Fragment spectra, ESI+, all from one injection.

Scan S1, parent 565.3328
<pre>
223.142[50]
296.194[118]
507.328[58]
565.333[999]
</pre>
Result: Ion formula probably C29H50NaO9+. This scan alone may not settle the call. It comes off at 769 s.
Ranked candidates for C29H50O9 [M+Na]+: CCCCCCCCCc1ccc(OCCOCCOCCOCCOCCOCCOCC(=O)O)cc1: 0.19; CCC(C)CCC(CC)c1ccc(OCCOCCOCCOCCOCCOCCOCC(=O)O)cc1: 0.03; none of these: 0.78

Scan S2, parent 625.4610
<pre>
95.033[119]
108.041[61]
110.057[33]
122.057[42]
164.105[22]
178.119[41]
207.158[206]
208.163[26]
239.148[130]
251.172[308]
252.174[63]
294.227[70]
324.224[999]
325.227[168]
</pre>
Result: Ion formula probably C30H62N6NaO6+. It comes off at 790 s.
Annotated peaks: 178.119 C9H17NNaO+; 122.057 C5H9NNaO+

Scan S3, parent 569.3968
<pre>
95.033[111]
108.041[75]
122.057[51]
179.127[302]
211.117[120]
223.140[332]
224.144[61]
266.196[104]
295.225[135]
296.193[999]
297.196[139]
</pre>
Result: Ion formula probably C26H54N6NaO6+. It comes off at 804 s.
Annotated peaks: 295.225 C18H31O3+; 179.127 C8H19O4+; 122.057 C5H9NNaO+

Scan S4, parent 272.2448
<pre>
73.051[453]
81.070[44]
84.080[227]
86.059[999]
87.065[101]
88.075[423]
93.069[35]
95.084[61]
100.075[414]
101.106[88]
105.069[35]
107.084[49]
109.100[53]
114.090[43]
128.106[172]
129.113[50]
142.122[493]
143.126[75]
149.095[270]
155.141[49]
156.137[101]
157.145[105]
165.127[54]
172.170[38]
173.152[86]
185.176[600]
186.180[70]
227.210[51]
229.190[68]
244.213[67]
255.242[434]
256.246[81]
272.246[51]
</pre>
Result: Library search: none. Formula: undetermined. Low-mass fragments fit 129.113 C5H13N4+, 101.106 C5H13N2+. It comes off at 809 s.

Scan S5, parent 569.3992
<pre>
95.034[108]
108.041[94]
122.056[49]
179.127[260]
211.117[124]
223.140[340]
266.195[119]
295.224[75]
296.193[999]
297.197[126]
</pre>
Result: Ion formula probably C26H54N6NaO6+. It comes off at 840 s.
Annotated peaks: 179.127 C8H19O4+; 108.041 C4H7NNaO+; 95.034 C2H7O4+

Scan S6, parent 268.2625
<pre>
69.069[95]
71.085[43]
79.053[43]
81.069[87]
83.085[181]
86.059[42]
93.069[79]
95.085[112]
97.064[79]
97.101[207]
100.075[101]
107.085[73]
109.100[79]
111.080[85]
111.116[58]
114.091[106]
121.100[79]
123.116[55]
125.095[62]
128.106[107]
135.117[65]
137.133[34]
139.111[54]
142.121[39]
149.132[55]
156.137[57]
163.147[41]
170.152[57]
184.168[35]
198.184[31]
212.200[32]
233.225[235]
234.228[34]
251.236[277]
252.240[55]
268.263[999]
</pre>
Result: Tentatively the lipid FA 17:1 amide (C17H33NO, [M+H]+). It comes off at 849 s.
Annotated peaks: 268.263 C17H34NO+ (precursor); 251.236 C17H31O+ (loss of NH3); 233.225 C17H29+ (loss of H2O + NH3); 212.200 C13H26NO+ (loss of C4H8); 198.184 C12H24NO+ (loss of C5H10); 184.168 C11H22NO+ (loss of C6H12); 156.137 C9H18NO+ (loss of C8H16); 142.121 C8H16NO+ (loss of C9H18); 139.111 C9H15O+ (loss of C8H19N); 137.133 C10H17+ (loss of C7H17NO); 135.117 C10H15+ (loss of C7H19NO); 128.106 C7H14NO+ (loss of C10H20); 125.095 C8H13O+ (loss of C9H21N); 123.116 C9H15+ (loss of C8H19NO); 121.100 C9H13+ (loss of C8H21NO); 114.091 C6H12NO+ (loss of C11H22); 111.116 C8H15+ (loss of C9H19NO); 111.080 C7H11O+ (loss of C10H23N); 109.100 C8H13+ (loss of C9H21NO); 107.085 C8H11+ (loss of C9H23NO); 100.075 C5H10NO+ (loss of C12H24); 97.101 C7H13+ (loss of C10H21NO); 97.064 C6H9O+ (loss of C11H25N); 95.085 C7H11+ (loss of C10H23NO); 93.069 C7H9+ (loss of C10H25NO); 86.059 C4H8NO+ (loss of C13H26); 83.085 C6H11+ (loss of C11H23NO); 81.069 C6H9+ (loss of C11H25NO); 79.053 C6H7+ (loss of C11H27NO); 71.085 C5H11+ (loss of C12H23NO); 69.069 C5H9+ (loss of C12H25NO)

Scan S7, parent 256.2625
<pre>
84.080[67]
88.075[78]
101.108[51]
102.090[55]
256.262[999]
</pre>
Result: Likely formula C16H33NO ([M+H]+, ion C16H34NO+). It comes off at 869 s.
Ranked candidates for C16H33NO [M+H]+: Palmitamide, CCCCCCCCCCCCCCCC(N)=O: 0.27; none of these: 0.73
Annotated peaks: 256.262 C16H34NO+ (precursor); 102.090 C5H12NO+ (loss of C11H22); 88.075 C4H10NO+ (loss of C12H24); 84.080 C5H10N+ (loss of C11H24O)

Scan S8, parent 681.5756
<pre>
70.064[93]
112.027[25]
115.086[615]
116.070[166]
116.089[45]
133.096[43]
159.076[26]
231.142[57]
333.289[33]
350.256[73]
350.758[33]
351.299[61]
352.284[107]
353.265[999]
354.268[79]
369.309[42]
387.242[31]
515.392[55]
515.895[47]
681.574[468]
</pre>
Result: Tentatively CCCCCCCCCCCCCC(CC(=O)NC(CCCN)C(=O)O)OC(=O)C(O)CCCCCCCCC1CC1CCCCCC or a related isomer (C40H76N2O6, [M+H]+). It comes off at 878 s.
Ranked candidates for C40H76N2O6 [M+H]+: CCCCCCCCCCCCCC(CC(=O)NC(CCCN)C(=O)O)OC(=O)C(O)CCCCCCCCC1CC1CCCCCC: 0.32; CCCCCCCCCCCCCC(CC(=O)NC(CCCN)C(=O)O)OC(=O)CC(O)CCCCCCCC1CC1CCCCCC: 0.32; none of these: 0.36
Annotated peaks: 681.574 C40H77N2O6+ (precursor); 369.309 C21H41N2O3+; 353.265 C16H37N2O6+; 352.284 C21H38NO3+; 351.299 C21H39N2O2+; 133.096 C5H13N2O2+; 116.070 C5H10NO2+; 115.086 C5H11N2O+; 70.064 C4H8N+

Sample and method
Species: Burkholderia
MS platform: impact
Extract: ethyl acetate
Time: 48 h
Strain: Burkholderia cenocepacia K56-2
Medium: LB
Study: Burkholderia trimethoprim LB
MassIVE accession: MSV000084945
